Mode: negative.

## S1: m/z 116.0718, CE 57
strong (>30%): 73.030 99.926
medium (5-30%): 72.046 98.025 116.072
Likely formula C5H11NO2 ([M-H]-, ion C5H10NO2-). Some main peaks are unassigned, so the spectrum may be mixed. The spectrum may be mixed. Elutes at 10.6 min.

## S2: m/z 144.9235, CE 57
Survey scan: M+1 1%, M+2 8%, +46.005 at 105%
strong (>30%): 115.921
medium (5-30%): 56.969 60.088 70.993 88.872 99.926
Likely inorganic or metal-containing ion. A better scan would help confirm this. (p = 0.78). Elutes at 10.6 min.

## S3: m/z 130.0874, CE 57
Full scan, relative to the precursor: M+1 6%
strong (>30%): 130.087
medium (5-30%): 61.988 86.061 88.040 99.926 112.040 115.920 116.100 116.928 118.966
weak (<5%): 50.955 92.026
The ion is C6H12NO2-. Elutes at 10.6 min.

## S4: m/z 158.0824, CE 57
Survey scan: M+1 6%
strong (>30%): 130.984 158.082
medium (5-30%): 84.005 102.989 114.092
Likely formula C7H13NO3 ([M-H]-, ion C7H12NO3-). Elutes at 10.6 min.

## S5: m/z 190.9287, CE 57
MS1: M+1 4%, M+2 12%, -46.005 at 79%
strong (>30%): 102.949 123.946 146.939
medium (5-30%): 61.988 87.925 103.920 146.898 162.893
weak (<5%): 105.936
Likely inorganic or metal-containing ion. (p = 0.80). Elutes at 10.6 min.

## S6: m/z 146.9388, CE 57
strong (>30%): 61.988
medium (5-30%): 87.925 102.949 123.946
Likely inorganic or metal-containing ion. (p = 0.80) The spectrum may be mixed. Elutes at 10.6 min.

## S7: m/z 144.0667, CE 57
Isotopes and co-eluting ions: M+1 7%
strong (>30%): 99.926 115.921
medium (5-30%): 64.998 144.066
The ion is C6H10NO3-. Some main peaks are unassigned, so the spectrum may be mixed. Elutes at 10.6 min.

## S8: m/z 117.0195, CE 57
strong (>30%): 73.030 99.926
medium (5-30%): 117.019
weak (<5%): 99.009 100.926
Likely Succinic acid, O=C(O)CCC(=O)O (C4H6O4, [M-H]-). The spectrum may be mixed. Elutes at 10.6 min.

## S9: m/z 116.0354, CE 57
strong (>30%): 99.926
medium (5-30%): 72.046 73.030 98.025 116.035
The ion is C4H6NO3-. Some main peaks are unassigned, so the spectrum may be mixed. The spectrum may be mixed. Elutes at 10.6 min.

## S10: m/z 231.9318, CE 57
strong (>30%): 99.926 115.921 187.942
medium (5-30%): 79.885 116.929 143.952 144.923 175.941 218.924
Likely inorganic or metal-containing ion. (p = 0.80). Elutes at 10.6 min.

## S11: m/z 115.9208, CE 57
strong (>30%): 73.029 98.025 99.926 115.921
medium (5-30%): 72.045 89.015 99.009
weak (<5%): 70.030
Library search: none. Formula: undetermined. The spectrum may be mixed. Elutes at 10.6 min.

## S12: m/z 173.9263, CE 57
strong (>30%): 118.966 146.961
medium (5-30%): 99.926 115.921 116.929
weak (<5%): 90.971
Likely inorganic or metal-containing ion. (p = 0.80). Elutes at 10.6 min.

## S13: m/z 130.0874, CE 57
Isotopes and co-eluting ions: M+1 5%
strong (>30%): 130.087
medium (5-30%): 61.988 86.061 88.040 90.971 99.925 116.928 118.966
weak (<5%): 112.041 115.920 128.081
The ion is C6H12NO2-. Elutes at 10.6 min.

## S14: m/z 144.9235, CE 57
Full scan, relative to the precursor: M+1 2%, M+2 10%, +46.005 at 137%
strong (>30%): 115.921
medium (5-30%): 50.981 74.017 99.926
Likely inorganic or metal-containing ion. A better scan would help confirm this. (p = 0.78). Elutes at 10.6 min.

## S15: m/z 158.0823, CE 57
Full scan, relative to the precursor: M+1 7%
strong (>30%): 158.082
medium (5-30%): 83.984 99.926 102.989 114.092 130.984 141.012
Likely formula C7H13NO3 ([M-H]-, ion C7H12NO3-). Elutes at 10.6 min.

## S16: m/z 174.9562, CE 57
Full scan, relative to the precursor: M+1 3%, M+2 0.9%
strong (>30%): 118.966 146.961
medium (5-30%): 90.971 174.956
Reads as calcium adduct ion (CaC3H3O6-). (p = 0.89). Elutes at 10.6 min.

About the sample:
Study organism: Eggerthella lenta
Acquired on: Thermo Q Exactive HF hybrid Orbitrap
Run details: time point: TP4; time: 56; material: Bacterial culture supernatant; arg group: R; sample: R_c_TP4i_2; chromatography: HILIC; ACQUITY UPLC BEH Amide (150 x 2.1mm,1.7um)
Data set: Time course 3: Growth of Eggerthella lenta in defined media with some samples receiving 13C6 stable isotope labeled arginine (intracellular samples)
